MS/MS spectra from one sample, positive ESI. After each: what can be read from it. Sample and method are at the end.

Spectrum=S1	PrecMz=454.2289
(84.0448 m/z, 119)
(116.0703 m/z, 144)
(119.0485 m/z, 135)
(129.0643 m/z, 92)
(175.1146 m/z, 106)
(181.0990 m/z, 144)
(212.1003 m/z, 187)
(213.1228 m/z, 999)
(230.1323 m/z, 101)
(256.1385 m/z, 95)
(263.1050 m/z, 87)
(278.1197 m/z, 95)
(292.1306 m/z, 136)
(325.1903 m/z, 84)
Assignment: By mass alone: 116.0703 C5H10NO2+, 84.0448 C4H6NO+. tR 2.6 min.

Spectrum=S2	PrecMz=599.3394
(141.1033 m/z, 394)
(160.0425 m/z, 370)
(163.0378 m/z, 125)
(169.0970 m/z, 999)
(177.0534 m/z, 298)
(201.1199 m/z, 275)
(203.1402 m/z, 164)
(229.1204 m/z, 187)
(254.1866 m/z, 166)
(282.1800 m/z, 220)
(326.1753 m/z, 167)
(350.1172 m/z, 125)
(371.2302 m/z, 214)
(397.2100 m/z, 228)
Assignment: C27H47N6O9+; most likely C27H46N6O9 as [M+H]+. No structure assigned. Class: Polypeptides. A better scan would help confirm this. Confidence 0.92. tR 3.6 min.
Peaks: 163.0378 C7H5N3O2+•; 169.0970 C8H13N2O2+; 177.0534 C8H7N3O2+•; 229.1204 C11H13N6+; 254.1866 C13H24N3O2+; 282.1800 C14H24N3O3+; 326.1753 C20H24NO3+

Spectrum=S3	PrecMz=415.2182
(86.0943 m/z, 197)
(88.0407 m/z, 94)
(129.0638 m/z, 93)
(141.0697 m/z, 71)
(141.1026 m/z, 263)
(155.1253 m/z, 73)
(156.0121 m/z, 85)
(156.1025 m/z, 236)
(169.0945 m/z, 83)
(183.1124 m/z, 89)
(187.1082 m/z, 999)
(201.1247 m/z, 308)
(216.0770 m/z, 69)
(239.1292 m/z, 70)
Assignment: Tentative composition C18H31N4O7+. Confidence 0.57. tR 2.8 min.
Peaks: 141.0697 C11H9+; 141.1026 C7H13N2O+; 156.1025 C8H14NO2+; 183.1124 C9H15N2O2+; 187.1082 C8H15N2O3+; 201.1247 C12H15N3+•; 216.0770 C11H10N3O2+

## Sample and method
Sample origin: Mus musculus
MS platform: maXis
Preparation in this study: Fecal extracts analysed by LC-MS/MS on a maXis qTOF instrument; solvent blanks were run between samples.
Study design: Mouse fecal samples were collected longitudinally before and after antibiotic treatment, with mice gavaged with different bile acids. The design follows each mouse over time: pre-antibiotic, during treatment, and recovery.
Material: feces
Treatment: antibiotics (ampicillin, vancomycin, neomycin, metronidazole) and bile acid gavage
Method: maXis qTOF, LC-MS/MS
Time: week 2, t=0
Data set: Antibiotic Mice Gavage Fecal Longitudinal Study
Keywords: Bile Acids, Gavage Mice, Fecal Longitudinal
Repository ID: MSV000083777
